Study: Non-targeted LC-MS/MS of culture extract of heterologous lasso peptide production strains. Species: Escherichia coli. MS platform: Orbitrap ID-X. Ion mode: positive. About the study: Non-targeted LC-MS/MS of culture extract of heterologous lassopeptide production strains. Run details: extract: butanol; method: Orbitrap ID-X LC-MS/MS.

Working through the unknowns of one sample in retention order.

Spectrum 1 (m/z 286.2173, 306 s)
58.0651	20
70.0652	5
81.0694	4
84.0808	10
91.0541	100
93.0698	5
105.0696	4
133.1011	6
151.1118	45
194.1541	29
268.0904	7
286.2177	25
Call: C19H28NO+; most likely C19H28NO as [M]+. No structure assigned.

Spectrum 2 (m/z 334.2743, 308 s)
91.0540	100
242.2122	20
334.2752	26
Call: Composition C21H36NO2+; not identified further.
Candidates, with the chance of each: benzyl-(2-decoxy-2-oxoethyl)-dimethylazanium, CCCCCCCCCCOC(=O)C[N+](C)(C)Cc1ccccc1 as [M]+, p=0.30 | benzyl N-tridecylcarbamate, CCCCCCCCCCCCCNC(=O)OCc1ccccc1 as [M+H]+, p=0.13 | benzyl-dimethyl-(3-nonoxy-3-oxopropyl)azanium, CCCCCCCCCOC(=O)CC[N+](C)(C)Cc1ccccc1 as [M]+, p=0.04 | other, p=0.53

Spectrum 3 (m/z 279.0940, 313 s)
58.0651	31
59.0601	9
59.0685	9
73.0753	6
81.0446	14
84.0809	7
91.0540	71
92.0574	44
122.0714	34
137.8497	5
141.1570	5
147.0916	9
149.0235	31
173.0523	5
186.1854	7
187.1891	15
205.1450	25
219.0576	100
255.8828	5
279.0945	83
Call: Composition C18H16OP+; not identified further. Some main peaks are unassigned, so the spectrum may be mixed.

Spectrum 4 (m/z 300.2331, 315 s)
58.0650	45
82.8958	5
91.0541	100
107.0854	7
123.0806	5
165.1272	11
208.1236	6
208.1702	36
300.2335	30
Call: Tentative composition C20H30NO+.

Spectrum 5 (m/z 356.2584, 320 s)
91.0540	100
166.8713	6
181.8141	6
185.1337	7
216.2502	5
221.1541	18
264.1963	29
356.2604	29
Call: C23H34NO2+; most likely C23H33NO2 as [M+H]+. No structure assigned.

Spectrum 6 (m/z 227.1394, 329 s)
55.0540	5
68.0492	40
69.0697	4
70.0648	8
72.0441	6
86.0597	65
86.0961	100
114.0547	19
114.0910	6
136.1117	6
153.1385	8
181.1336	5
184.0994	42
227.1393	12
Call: [M+H]+ of C11H18N2O3; a weak lead is cyclo(L-Leu-L-4-Hyp), CC(C)CC1NC(=O)C2CC(O)CN2C1=O or something close to it. Class: Carboxylic acids and derivatives.
Candidates for C11H18N2O3 [M+H]+, with the chance of each: cyclo(L-Leu-L-4-Hyp), CC(C)CC1NC(=O)C2CC(O)CN2C1=O, p=0.42 | CC(C)CC1NC(=O)C2C(O)CCN2C1=O, p=0.26 | CCC(C)C1NC(=O)C2C(O)CCN2C1=O, p=0.05 | CCC(C)C1NC(=O)C2CCC(O)N2C1=O, p=0.04 | CC(C)CC1N=C(O)C2CCC(O)N2C1=O, p=0.03 | other, p=0.20

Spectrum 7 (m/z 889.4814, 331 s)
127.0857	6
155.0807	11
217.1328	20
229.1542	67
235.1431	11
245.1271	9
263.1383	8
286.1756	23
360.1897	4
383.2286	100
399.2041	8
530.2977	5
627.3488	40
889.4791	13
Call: Main product ions: 383.2286 C18H31N4O5+, 229.1542 C11H21N2O3+. [M+H]+ of C46H64N8O10; a weak lead is CCC(C)C(NC(=O)C1CCCN1C(=O)CNC(=O)C1CCCN1C(=O)C(Cc1ccccc1)NC(=O)C1CCCN1C(=O)C(Cc1ccc(O)cc1)NC(=O)C(N)C(C)C)C(=O)O or something close to it. Class: Carboxylic acids and derivatives.
Candidates for C46H64N8O10 [M+H]+, with the chance of each: CCC(C)C(NC(=O)C1CCCN1C(=O)CNC(=O)C1CCCN1C(=O)C(Cc1ccccc1)NC(=O)C1CCCN1C(=O)C(Cc1ccc(O)cc1)NC(=O)C(N)C(C)C)C(=O)O, p=0.37 | CCC(C)C(NC(=O)C1CCCN1C(=O)CNC(=O)C1CCCN1C(=O)C(Cc1ccccc1)NC(=O)C1CCCN1C(=O)C(NC(=O)C(N)Cc1ccc(O)cc1)C(C)C)C(=O)O (in silico), p=0.03 | other, p=0.60

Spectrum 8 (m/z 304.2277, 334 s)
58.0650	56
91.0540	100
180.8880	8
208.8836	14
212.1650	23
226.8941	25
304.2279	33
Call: Fragment formulas: 91.0540 C7H7+, 58.0650 C3H8N+. C19H30NO2+; most likely C19H30NO2 as [M]+. No structure assigned.

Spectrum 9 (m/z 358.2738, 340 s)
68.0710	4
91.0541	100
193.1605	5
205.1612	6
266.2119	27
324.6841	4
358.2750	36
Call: Fragments: 266.2119 C16H28NO2+, 91.0541 C7H7+. Tentative composition C23H36NO2+.

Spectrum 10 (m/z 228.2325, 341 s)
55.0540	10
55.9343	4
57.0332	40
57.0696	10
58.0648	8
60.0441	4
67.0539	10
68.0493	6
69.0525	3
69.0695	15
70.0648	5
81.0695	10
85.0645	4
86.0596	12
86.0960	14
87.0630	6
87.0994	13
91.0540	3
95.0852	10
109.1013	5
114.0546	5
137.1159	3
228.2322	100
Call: C14H30NO+; most likely C14H29NO as [M+H]+. No structure assigned.

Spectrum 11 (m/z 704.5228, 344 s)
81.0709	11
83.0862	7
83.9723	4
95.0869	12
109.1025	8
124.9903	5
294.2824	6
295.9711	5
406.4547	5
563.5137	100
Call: Composition C38H75NO8P+; not identified further.

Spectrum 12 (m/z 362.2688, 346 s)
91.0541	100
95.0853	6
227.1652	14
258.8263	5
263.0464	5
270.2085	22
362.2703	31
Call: Fragments: 95.0853 C7H11+, 91.0541 C7H7+. Tentative composition C22H36NO3+.

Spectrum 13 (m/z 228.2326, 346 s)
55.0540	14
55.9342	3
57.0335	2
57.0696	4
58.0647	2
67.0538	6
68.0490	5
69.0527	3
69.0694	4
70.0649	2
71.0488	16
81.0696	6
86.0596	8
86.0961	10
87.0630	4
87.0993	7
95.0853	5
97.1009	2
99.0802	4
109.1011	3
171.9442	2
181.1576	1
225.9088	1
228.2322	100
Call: C14H30NO+; most likely C14H29NO as [M+H]+. No structure assigned.

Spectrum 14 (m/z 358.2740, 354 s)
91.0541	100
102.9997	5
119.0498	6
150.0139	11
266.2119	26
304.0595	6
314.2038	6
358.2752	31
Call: Tentative composition C23H36NO2+.
Candidates for C23H35NO2 [M+H]+, with the chance of each: CCCCC(C)C=C1CN2CCCC2C(C)(OCc2ccccc2)C1O, p=0.12 | other, p=0.88

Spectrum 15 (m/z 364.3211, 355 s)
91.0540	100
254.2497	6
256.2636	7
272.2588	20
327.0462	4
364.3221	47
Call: [M]+ of C23H42NO2; a weak lead is benzoxonium chloride, CCCCCCCCCCCC[N+](CCO)(CCO)Cc1ccccc1 or something close to it. Class: Benzene and substituted derivatives.
Candidates for C23H42NO2 [M]+, with the chance of each: benzoxonium chloride, CCCCCCCCCCCC[N+](CCO)(CCO)Cc1ccccc1, p=0.61 | C[N+](C)(CCCCCCCCCCCCC(O)CO)Cc1ccccc1 (in silico), p=0.06 | other, p=0.33
